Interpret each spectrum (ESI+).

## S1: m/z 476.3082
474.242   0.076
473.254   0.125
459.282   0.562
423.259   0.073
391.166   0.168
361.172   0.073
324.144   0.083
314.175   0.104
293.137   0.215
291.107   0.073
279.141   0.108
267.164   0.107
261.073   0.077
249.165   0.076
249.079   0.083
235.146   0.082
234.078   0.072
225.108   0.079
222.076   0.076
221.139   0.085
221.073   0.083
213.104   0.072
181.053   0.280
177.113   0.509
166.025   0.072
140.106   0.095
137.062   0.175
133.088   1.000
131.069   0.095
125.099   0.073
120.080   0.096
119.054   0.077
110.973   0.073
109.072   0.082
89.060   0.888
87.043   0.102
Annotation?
Mass differences fit NH3 to 459.282. Tentative composition C20H46NO11+. Retention time: 168 s.

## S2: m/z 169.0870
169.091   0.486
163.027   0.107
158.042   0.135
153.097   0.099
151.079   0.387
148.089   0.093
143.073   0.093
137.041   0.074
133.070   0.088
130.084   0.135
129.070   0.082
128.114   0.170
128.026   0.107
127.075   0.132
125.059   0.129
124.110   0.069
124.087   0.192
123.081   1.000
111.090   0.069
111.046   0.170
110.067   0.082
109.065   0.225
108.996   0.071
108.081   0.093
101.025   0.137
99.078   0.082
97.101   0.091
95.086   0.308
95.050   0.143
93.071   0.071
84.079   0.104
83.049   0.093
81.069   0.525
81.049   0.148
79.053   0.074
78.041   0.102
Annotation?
Mass differences fit CH2O2 to 123.081, C2H4O2 to 109.065, C5H8 to 101.025, C2H2O3 to 95.086. Ion C9H13O3+, likely [M+H]+ of C9H12O3; structure open. Estimated probability 0.78. Retention time: 169 s.

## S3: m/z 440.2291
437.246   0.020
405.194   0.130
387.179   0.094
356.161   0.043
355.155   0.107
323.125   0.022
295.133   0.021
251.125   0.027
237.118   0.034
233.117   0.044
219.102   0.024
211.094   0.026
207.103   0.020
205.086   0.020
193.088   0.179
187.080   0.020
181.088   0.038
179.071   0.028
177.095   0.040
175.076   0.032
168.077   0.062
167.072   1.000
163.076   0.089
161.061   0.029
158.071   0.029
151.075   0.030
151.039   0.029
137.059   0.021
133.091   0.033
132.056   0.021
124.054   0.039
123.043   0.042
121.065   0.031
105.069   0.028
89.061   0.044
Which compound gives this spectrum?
Tentative composition C22H34NO8+. This ion alone may not settle the call. Estimated probability 0.82. Retention time: 179 s.

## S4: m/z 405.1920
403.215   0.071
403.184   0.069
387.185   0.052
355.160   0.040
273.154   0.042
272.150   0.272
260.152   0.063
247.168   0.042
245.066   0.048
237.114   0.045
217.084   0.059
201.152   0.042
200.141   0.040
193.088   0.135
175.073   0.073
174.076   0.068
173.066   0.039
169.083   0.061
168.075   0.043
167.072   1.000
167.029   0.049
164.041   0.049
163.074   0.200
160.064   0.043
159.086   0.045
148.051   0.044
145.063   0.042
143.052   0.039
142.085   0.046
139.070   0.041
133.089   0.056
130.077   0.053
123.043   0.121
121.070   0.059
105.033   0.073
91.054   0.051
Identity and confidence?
Ion C22H29O7+, likely [M+H]+ of C22H28O7; structure open. Estimated probability 0.81. Retention time: 179 s.

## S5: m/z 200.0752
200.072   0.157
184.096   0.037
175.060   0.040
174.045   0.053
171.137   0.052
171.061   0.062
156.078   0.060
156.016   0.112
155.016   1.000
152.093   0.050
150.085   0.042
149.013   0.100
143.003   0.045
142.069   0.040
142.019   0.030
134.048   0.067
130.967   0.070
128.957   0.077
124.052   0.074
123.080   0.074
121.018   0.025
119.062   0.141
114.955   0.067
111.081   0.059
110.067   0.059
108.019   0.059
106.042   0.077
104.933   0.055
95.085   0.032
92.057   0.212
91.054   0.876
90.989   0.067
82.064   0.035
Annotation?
Mass differences fit C2H7N to 155.016. The ion is C9H14NO2S+. This scan alone may not settle the call. Estimated probability 0.98. Retention time: 206 s.

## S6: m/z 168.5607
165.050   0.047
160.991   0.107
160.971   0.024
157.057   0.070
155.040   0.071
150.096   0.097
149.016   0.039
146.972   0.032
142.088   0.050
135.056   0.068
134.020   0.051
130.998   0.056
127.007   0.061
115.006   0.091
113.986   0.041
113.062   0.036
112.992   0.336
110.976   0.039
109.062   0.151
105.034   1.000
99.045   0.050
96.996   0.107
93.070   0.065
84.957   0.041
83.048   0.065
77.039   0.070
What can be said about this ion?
No formula scored well. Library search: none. Retention time: 214 s.

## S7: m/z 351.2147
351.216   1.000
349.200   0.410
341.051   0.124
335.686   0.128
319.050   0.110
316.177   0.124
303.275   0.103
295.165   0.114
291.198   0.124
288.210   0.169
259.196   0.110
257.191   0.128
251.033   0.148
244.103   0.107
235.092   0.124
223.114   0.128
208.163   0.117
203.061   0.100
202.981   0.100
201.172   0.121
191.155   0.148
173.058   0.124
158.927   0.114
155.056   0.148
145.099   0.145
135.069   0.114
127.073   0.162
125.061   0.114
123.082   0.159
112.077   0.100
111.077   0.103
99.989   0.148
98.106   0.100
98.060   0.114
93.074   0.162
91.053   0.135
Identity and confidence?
Tentative composition C18H32NaO5+. This ion alone may not settle the call. Retention time: 226 s.

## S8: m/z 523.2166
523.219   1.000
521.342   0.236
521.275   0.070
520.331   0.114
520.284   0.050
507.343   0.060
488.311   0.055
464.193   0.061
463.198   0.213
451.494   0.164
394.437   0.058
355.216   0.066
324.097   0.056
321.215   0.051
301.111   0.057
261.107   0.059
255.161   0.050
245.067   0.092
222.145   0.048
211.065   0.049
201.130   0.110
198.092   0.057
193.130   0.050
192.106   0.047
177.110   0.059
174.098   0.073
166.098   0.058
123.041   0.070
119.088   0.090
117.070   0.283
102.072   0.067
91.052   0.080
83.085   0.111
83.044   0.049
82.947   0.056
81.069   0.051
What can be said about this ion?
By mass alone: 117.070 C9H9+. No formula scored well. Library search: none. Retention time: 228 s.

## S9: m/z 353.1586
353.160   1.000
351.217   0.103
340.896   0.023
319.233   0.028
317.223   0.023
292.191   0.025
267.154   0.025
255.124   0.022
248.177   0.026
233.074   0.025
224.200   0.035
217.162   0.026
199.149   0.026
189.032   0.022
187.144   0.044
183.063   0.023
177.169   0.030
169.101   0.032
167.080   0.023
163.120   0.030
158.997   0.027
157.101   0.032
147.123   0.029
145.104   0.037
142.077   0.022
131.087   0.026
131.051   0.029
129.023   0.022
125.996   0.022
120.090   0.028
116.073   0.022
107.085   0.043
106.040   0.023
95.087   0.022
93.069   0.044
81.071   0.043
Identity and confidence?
By mass alone: 169.101 C13H13+, 157.101 C12H13+, 81.071 C6H9+. No formula scored well. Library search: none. Retention time: 237 s.

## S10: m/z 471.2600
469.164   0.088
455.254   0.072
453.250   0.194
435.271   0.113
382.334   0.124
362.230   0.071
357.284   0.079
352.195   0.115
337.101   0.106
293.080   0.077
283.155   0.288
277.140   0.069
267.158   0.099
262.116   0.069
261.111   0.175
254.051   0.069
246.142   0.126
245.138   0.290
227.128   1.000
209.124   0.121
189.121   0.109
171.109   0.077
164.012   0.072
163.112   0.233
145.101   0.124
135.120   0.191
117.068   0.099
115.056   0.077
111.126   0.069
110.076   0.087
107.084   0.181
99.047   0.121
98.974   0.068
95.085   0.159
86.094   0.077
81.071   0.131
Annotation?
Mass differences fit H2O to 453.250. Tentative composition C24H39O9+. Estimated probability 0.80. Retention time: 241 s.

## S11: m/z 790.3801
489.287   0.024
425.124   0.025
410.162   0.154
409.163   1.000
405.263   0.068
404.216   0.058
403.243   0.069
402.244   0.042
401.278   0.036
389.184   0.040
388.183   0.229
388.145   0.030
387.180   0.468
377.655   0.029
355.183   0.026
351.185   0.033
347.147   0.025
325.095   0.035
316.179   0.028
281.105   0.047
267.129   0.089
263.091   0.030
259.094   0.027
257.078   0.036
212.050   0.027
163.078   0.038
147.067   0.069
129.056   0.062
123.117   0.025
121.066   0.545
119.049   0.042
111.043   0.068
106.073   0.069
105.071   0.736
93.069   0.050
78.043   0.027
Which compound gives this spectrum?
Tentative composition C44H56NO12+. This ion alone may not settle the call. Estimated probability 0.59. Retention time: 242 s.

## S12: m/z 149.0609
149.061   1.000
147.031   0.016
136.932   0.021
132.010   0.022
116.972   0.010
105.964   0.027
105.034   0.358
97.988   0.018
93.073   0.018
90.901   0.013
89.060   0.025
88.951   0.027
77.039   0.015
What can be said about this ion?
Ion C9H9O2+, likely [M+H]+ of C9H8O2; structure open. Estimated probability 0.76. Retention time: 254 s.
Ranked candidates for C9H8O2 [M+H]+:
Vinyl benzoate, C=COC(=O)c1ccccc1: 28%
Cinnamic acid, O=C(O)C=Cc1ccccc1: 4%
other: 68%

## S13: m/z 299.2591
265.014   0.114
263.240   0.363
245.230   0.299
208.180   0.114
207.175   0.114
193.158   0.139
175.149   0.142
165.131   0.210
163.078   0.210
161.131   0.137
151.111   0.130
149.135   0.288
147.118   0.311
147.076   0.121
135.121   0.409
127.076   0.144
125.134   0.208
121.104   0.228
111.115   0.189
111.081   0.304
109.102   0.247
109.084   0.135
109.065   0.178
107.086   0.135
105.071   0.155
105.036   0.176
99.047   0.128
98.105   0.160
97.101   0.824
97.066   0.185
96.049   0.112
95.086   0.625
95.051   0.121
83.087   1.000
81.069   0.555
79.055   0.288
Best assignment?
The ion is C18H35O3+. Retention time: 257 s.

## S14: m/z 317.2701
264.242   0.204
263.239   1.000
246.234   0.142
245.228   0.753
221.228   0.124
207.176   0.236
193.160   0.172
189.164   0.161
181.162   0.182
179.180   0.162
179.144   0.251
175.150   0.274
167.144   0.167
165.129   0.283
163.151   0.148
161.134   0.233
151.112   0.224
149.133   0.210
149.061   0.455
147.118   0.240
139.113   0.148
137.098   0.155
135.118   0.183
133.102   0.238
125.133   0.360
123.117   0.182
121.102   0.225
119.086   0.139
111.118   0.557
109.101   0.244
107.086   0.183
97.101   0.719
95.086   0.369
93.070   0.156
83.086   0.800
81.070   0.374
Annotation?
Ion C18H37O4+, likely [M+H]+ of C18H36O4; structure open. Likely class: Fatty Acyls. Estimated probability 0.98. Retention time: 258 s.

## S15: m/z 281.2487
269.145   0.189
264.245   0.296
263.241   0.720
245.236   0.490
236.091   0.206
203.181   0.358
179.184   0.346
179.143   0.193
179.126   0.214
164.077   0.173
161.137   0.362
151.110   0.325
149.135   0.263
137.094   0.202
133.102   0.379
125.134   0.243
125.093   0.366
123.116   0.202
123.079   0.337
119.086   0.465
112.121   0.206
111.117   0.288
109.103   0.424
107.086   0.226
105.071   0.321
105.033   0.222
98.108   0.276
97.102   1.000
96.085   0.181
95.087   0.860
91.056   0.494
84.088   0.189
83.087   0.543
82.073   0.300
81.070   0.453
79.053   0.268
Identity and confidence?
The ion is C18H33O2+. Much of the strong signal is not assigned to this ion. Retention time: 258 s.

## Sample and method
Source: Homo sapiens
MS platform: maXis
Sample metadata: extract: ethanol extraction; recent antibiotic use: <1 week; material: stool
Title: CMI - UVA Fecal Metabolomics 10.11.2018
